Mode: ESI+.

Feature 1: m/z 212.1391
70.066 : 10000 = C4H8N+; 72.081 : 613 = C4H10N+; 83.061 : 991 = C4H7N2+; 84.081 : 1653 = C5H10N+; 86.097 : 627 = C5H12N+; 90.092 : 1551 = C4H12NO+; 110.072 : 725 = C5H8N3+; 116.071 : 2934 = C5H10NO2+ loss of C5H8N2; 123.011 : 1428; 125.000 : 1136; 130.086 : 624 = C6H12NO2+ loss of C4H6N2; 153.031 : 255; 167.118 : 820 = C9H15N2O+ loss of CH3NO; 168.069 : 680; 184.073 : 314; 212.139 : 1536 = C10H18N3O2+ precursor
Which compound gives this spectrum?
C10H18N3O2+; most likely C10H17N3O2 as [M+H]+. No structure assigned. The spectrum may be mixed. RT 6.3 min. Energy setting: 35.

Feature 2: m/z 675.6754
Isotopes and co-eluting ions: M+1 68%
57.071 : 1671 = C4H9+; 69.071 : 2991 = C5H9+; 70.066 : 2163 = C4H8N+; 71.086 : 1924 = C5H11+; 81.070 : 2495 = C6H9+; 83.086 : 4104 = C6H11+; 95.086 : 2451 = C7H11+; 97.102 : 3564 = C7H13+; 100.076 : 1721 = C5H10NO+; 109.101 : 2008 = C8H13+; 111.117 : 2517 = C8H15+; 114.091 : 1705 = C6H12NO+; 121.101 : 1919 = C9H13+; 135.117 : 2010 = C10H15+; 149.132 : 2120 = C11H17+; 303.305 : 3479 = C22H39+; 321.315 : 5195 = C22H41O+; 338.341 : 10000
Identity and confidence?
Composition C44H87N2O2+; not identified further. RT 6.3 min. Energy setting: 35.

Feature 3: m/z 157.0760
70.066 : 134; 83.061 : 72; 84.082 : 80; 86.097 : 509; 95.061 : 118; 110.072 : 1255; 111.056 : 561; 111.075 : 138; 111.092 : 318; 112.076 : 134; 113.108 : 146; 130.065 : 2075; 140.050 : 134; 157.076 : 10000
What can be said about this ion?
C10H9N2+; most likely C10H8N2 as [M+H]+. No structure assigned. RT 6.3 min. Energy setting: 35.

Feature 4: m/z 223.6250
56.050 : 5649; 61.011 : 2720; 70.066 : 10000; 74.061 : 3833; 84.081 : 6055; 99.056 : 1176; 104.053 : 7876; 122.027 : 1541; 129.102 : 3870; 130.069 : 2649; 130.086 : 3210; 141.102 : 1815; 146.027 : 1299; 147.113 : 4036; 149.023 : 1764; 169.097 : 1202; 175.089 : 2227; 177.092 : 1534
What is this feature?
No formula scored well. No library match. RT 6.3 min. Energy setting: 35.

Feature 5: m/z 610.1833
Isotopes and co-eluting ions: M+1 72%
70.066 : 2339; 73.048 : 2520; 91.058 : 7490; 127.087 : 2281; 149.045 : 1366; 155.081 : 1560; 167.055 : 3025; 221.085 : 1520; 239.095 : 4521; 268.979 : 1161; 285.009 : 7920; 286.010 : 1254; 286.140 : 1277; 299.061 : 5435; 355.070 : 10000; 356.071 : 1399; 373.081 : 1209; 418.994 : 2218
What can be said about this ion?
Reads as siloxane background ion. RT 6.3 min. Energy setting: 35.

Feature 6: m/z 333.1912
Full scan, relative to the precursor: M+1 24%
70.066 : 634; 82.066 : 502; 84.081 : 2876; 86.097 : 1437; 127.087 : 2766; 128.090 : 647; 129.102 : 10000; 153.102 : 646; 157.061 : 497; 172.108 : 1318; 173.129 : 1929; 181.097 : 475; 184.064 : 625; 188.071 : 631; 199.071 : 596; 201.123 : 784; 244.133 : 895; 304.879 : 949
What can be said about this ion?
Small ions: 129.102 C6H13N2O+, 127.087 C6H11N2O+, 86.097 C5H12N+, 84.081 C5H10N+, 82.066 C5H8N+, 70.066 C4H8N+. Candidate ion formulas, none certain: C17H25N4O3+ (79% of fragment height). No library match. RT 6.4 min. Energy setting: 35.

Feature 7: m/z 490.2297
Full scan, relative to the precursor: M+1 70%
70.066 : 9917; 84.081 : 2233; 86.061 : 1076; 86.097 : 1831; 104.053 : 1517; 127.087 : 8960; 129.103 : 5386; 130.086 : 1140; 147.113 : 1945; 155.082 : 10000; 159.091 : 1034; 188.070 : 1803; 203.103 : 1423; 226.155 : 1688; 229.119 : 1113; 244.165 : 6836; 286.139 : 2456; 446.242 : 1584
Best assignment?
Neutral losses: CO2 to 446.242. Small ions: 130.086 C6H12NO2+, 129.103 C6H13N2O+, 127.087 C6H11N2O+, 86.097 C5H12N+, 86.061 C4H8NO+, 84.081 C5H10N+, 70.066 C4H8N+. No formula scored well. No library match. RT 6.4 min. Energy setting: 35.

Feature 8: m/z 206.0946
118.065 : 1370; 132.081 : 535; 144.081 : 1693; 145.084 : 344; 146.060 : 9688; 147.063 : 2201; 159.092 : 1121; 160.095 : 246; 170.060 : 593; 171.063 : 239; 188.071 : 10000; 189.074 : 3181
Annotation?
Small ions: 144.081 C10H10N+, 132.081 C9H10N+, 118.065 C8H8N+. No formula scored well. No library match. The spectrum may be mixed. RT 6.3 min. Energy setting: 35.

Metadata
Organism or sample type: Bacteroides fragilis
Mass spectrometer: Thermo Q-Exactive HF
Preparation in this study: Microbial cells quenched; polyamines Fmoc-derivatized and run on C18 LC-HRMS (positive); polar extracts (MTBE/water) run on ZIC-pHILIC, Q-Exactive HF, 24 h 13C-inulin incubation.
Treatment: 13C-labelled inulin tracer
Time: 24 h
Strain: ATCC 25285
Method: HILIC-HRMS
Material: microbial cells
Title: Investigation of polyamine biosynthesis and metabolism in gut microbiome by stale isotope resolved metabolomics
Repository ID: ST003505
